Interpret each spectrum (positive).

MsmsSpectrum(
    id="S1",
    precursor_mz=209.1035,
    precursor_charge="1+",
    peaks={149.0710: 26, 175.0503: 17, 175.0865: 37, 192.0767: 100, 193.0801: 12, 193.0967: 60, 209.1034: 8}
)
Ion C9H13N4O2+, likely [M+H]+ of C9H12N4O2; structure open. Confidence 0.72. Eluted at 0.5 min.
Chance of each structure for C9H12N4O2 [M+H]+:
- [3-(carbamoylamino)-4-methylphenyl]urea, Cc1ccc(NC(N)=O)cc1NC(N)=O: 0.41
- [3-(carbamoylamino)-2-methylphenyl]urea, Cc1c(NC(N)=O)cccc1NC(N)=O: 0.03
- not listed: 0.56
Annotated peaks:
- 149.0710 = C8H9N2O+ loss of CH4N2O
- 192.0767 = C9H10N3O2+ loss of NH3
- 209.1034 = C9H13N4O2+ precursor

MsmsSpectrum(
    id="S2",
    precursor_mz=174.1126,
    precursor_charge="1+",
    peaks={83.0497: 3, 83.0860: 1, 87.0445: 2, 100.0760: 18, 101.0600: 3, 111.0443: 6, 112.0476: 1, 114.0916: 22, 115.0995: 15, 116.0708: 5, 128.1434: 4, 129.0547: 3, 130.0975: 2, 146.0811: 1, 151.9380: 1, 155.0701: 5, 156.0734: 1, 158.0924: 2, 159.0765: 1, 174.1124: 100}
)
Ion C8H16NO3+, likely [M+H]+ of C8H15NO3; structure open. Confidence 0.73. Eluted at 0.3 min.
Annotated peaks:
- 83.0497 = C5H7O+ loss of C3H9NO2
- 83.0860 = C6H11+ loss of C2H5NO3
- 87.0445 = C4H7O2+ loss of C4H9NO
- 100.0760 = C5H10NO+ loss of C3H6O2
- 101.0600 = C5H9O2+ loss of C3H7NO
- 111.0443 = C6H7O2+ loss of C2H9NO
- 114.0916 = C6H12NO+ loss of C2H4O2
- 116.0708 = C5H10NO2+ loss of C3H6O
- 129.0547 = C6H9O3+ loss of C2H7N
- 146.0811 = C6H12NO3+ loss of C2H4
- 174.1124 = C8H16NO3+ precursor

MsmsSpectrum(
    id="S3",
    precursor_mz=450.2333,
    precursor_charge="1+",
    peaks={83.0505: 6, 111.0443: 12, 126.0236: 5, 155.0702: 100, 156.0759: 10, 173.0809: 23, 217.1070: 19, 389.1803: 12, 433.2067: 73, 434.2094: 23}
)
[M+NH4]+ of C20H32O10, probably 1,4,7,14,17,20-hexaoxacyclohexacosane-8,13,21,26-tetrone, O=C1CCCCC(=O)OCCOCCOC(=O)CCCCC(=O)OCCOCCO1. Confidence 0.73. Eluted at 0.4 min.
Chance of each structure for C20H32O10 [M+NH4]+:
- 1,4,7,14,17,20-hexaoxacyclohexacosane-8,13,21,26-tetrone, O=C1CCCCC(=O)OCCOCCOC(=O)CCCCC(=O)OCCOCCO1: 0.73
- not listed: 0.27
Annotated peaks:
- 83.0505 = C5H7O+
- 111.0443 = C6H7O2+
- 217.1070 = C10H17O5+
- 389.1803 = C18H29O9+ loss of C2H7NO
- 433.2067 = C20H33O10+ loss of NH3

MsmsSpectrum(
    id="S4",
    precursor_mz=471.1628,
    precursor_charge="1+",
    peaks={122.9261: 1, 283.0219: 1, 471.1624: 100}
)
The ion is C20H32KO10+. Another ion of the same compound would help confirm this. Eluted at 0.3 min.

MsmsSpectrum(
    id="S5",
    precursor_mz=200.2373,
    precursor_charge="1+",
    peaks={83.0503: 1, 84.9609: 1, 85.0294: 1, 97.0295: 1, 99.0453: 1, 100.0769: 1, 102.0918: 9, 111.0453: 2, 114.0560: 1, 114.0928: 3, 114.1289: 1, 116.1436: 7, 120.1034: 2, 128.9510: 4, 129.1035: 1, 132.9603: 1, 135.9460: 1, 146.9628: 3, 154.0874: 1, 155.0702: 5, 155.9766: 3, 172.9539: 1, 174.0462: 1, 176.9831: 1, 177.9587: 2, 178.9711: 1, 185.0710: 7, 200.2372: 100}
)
Ion formula probably C13H30N+. Eluted at 0.5 min.

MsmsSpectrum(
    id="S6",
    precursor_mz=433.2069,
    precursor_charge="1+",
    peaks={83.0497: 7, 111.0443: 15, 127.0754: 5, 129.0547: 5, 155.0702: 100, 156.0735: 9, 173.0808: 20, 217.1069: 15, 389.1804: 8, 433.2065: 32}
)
Tentatively 1,4,7,14,17,20-hexaoxacyclohexacosane-8,13,21,26-tetrone, O=C1CCCCC(=O)OCCOCCOC(=O)CCCCC(=O)OCCOCCO1 (C20H32O10, [M+H]+). Confidence 0.67. Eluted at 0.4 min.
Chance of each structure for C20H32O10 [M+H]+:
- 1,4,7,14,17,20-hexaoxacyclohexacosane-8,13,21,26-tetrone, O=C1CCCCC(=O)OCCOCCOC(=O)CCCCC(=O)OCCOCCO1: 0.67
- not listed: 0.33
Annotated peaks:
- 83.0497 = C5H7O+
- 111.0443 = C6H7O2+
- 127.0754 = C7H11O2+
- 129.0547 = C6H9O3+
- 217.1069 = C10H17O5+
- 389.1804 = C18H29O9+ loss of C2H4O
- 433.2065 = C20H33O10+ precursor

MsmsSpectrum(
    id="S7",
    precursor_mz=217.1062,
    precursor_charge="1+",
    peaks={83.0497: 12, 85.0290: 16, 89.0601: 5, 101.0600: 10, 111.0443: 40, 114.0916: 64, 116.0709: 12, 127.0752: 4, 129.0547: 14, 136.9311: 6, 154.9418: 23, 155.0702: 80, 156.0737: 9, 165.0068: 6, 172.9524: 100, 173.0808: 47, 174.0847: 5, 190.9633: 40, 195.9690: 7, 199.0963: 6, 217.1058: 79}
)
Ion formula probably C10H17O5+. Eluted at 0.4 min.

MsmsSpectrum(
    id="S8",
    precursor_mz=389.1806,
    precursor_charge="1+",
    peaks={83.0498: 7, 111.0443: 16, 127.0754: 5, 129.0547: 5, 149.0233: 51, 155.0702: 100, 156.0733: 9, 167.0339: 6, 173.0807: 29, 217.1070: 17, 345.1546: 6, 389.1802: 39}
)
Tentatively 1,4,7,14,17-pentaoxacyclotricosane-8,13,18,23-tetrone, O=C1CCCCC(=O)OCCOC(=O)CCCCC(=O)OCCOCCO1 (C18H28O9, [M+H]+). Confidence 0.65. Eluted at 0.5 min.
Chance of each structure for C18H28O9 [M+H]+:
- 1,4,7,14,17-pentaoxacyclotricosane-8,13,18,23-tetrone, O=C1CCCCC(=O)OCCOC(=O)CCCCC(=O)OCCOCCO1: 0.65
- not listed: 0.35
Annotated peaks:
- 83.0498 = C5H7O+
- 111.0443 = C6H7O2+
- 127.0754 = C7H11O2+
- 129.0547 = C6H9O3+
- 149.0233 = C8H5O3+
- 167.0339 = C8H7O4+
- 217.1070 = C10H17O5+ loss of C8H12O4
- 345.1546 = C16H25O8+ loss of C2H4O
- 389.1802 = C18H29O9+ precursor

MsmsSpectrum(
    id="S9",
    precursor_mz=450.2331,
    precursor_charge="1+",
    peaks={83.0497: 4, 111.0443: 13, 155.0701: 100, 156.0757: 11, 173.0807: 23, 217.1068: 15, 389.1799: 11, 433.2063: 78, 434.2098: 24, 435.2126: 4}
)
[M+NH4]+ of C20H32O10, probably 1,4,7,14,17,20-hexaoxacyclohexacosane-8,13,21,26-tetrone, O=C1CCCCC(=O)OCCOCCOC(=O)CCCCC(=O)OCCOCCO1. Confidence 0.74. Eluted at 0.3 min.
Chance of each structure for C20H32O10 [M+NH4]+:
- 1,4,7,14,17,20-hexaoxacyclohexacosane-8,13,21,26-tetrone, O=C1CCCCC(=O)OCCOCCOC(=O)CCCCC(=O)OCCOCCO1: 0.74
- not listed: 0.26
Annotated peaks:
- 83.0497 = C5H7O+
- 111.0443 = C6H7O2+
- 217.1068 = C10H17O5+
- 389.1799 = C18H29O9+ loss of C2H7NO
- 433.2063 = C20H33O10+ loss of NH3

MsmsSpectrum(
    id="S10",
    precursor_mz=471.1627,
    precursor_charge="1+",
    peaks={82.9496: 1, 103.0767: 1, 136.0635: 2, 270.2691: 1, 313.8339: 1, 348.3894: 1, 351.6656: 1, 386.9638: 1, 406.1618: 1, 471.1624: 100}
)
Ion formula probably C20H32KO10+. Another ion of the same compound would help confirm this. Eluted at 0.5 min.

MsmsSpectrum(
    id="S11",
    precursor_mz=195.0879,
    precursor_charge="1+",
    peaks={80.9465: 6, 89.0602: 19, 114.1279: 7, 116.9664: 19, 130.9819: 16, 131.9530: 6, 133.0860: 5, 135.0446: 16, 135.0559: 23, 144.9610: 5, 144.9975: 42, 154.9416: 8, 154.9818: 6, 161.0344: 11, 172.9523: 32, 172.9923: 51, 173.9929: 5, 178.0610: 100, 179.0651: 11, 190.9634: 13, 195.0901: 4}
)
The ion is C8H11N4O2+. Some main peaks are unassigned, so the spectrum may be mixed. Eluted at 0.5 min.

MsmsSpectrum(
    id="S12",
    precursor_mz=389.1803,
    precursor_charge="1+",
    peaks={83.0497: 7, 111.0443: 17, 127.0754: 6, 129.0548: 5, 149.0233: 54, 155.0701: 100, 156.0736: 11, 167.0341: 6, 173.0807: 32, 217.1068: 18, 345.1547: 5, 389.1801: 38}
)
Tentatively 1,4,7,14,17-pentaoxacyclotricosane-8,13,18,23-tetrone, O=C1CCCCC(=O)OCCOC(=O)CCCCC(=O)OCCOCCO1 (C18H28O9, [M+H]+). Confidence 0.65. Eluted at 0.2 min.
Chance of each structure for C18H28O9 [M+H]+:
- 1,4,7,14,17-pentaoxacyclotricosane-8,13,18,23-tetrone, O=C1CCCCC(=O)OCCOC(=O)CCCCC(=O)OCCOCCO1: 0.65
- not listed: 0.35
Annotated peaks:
- 83.0497 = C5H7O+
- 111.0443 = C6H7O2+
- 127.0754 = C7H11O2+
- 129.0548 = C6H9O3+
- 149.0233 = C8H5O3+
- 167.0341 = C8H7O4+
- 217.1068 = C10H17O5+ loss of C8H12O4
- 345.1547 = C16H25O8+ loss of C2H4O
- 389.1801 = C18H29O9+ precursor

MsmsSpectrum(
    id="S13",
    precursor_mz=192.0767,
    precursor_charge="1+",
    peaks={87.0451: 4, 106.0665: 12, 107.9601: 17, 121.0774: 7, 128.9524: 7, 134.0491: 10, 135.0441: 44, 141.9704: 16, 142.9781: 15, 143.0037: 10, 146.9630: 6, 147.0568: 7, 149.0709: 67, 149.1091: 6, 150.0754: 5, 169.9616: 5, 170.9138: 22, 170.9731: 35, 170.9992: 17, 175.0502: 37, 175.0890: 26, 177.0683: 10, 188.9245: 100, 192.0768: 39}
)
Ion C9H10N3O2+, likely [M+H]+ of C9H9N3O2; structure open. Some main peaks are unassigned, so the spectrum may be mixed. Eluted at 0.5 min.

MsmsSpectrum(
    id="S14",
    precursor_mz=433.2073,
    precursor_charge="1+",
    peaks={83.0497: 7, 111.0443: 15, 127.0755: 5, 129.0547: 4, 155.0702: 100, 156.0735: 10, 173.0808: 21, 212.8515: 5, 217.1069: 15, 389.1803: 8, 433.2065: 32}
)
Tentatively 1,4,7,14,17,20-hexaoxacyclohexacosane-8,13,21,26-tetrone, O=C1CCCCC(=O)OCCOCCOC(=O)CCCCC(=O)OCCOCCO1 (C20H32O10, [M+H]+). Confidence 0.67. Eluted at 0.3 min.
Chance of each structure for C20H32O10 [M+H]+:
- 1,4,7,14,17,20-hexaoxacyclohexacosane-8,13,21,26-tetrone, O=C1CCCCC(=O)OCCOCCOC(=O)CCCCC(=O)OCCOCCO1: 0.67
- not listed: 0.33
Annotated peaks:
- 83.0497 = C5H7O+
- 111.0443 = C6H7O2+
- 127.0755 = C7H11O2+
- 129.0547 = C6H9O3+
- 217.1069 = C10H17O5+
- 389.1803 = C18H29O9+ loss of C2H4O
- 433.2065 = C20H33O10+ precursor

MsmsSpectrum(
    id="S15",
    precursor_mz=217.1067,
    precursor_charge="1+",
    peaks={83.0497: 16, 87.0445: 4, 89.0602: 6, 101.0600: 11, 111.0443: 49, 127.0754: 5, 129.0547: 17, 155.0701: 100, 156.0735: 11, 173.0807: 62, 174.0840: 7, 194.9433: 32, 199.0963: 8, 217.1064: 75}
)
Ion formula probably C10H17O5+. Confidence 0.86. Eluted at 0.2 min.
Annotated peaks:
- 83.0497 = C5H7O+ loss of C5H10O4
- 87.0445 = C4H7O2+ loss of C6H10O3
- 89.0602 = C4H9O2+ loss of C6H8O3
- 101.0600 = C5H9O2+ loss of C5H8O3
- 111.0443 = C6H7O2+ loss of C4H10O3
- 127.0754 = C7H11O2+ loss of C3H6O3
- 129.0547 = C6H9O3+ loss of C4H8O2
- 199.0963 = C10H15O4+ loss of H2O
- 217.1064 = C10H17O5+ precursor

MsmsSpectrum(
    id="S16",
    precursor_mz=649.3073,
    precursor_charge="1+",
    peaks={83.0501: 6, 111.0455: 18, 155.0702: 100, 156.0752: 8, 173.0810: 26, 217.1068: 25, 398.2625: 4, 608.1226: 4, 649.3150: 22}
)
Ion formula probably C30H49O15+. Confidence 0.66. Eluted at 0.3 min.
Chance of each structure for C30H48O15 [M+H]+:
- O=C1CCCCC(=O)OCCOCCOC(=O)CCCCC(=O)OCCOCCOC(=O)CCCCC(=O)OCCOCCO1 (in silico): 0.22
- not listed: 0.78
Annotated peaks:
- 83.0501 = C5H7O+
- 111.0455 = C6H7O2+
- 217.1068 = C10H17O5+
- 649.3150 = C30H49O15+ precursor

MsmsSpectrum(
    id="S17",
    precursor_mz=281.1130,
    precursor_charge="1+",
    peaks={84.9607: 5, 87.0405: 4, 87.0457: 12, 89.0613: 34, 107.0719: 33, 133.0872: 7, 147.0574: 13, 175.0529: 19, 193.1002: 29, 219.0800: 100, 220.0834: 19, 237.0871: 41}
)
Ion formula probably C13H17N2O5+. A better scan would help confirm this. Some main peaks are unassigned, so the spectrum may be mixed. Eluted at 0.2 min.

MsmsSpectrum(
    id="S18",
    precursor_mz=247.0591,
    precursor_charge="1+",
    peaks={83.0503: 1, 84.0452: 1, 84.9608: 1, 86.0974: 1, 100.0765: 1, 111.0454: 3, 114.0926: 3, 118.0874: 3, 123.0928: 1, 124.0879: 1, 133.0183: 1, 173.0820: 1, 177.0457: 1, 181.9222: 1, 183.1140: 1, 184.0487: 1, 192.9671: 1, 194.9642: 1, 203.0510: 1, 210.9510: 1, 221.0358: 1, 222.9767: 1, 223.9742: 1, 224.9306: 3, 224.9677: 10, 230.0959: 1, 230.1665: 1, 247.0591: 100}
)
Ion formula probably C9H12KN4O2+. Another ion of the same compound would help confirm this. Eluted at 0.5 min.

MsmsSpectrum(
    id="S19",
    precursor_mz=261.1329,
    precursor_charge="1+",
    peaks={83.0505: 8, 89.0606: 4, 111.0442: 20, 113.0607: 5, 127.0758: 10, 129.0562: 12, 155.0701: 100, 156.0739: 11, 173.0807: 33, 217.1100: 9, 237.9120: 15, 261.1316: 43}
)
Likely magnesium adduct ion: MgC12H19N3O2+. Confidence 0.65. Eluted at 0.2 min.

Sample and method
Species: Homo sapiens
Instrument: Q Exactive
Study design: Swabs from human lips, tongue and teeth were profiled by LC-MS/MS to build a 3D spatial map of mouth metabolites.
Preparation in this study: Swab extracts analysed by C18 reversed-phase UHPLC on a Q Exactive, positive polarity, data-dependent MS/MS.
Material: mouth swab
Method: C18 RP-UHPLC, Q Exactive, positive mode
Project: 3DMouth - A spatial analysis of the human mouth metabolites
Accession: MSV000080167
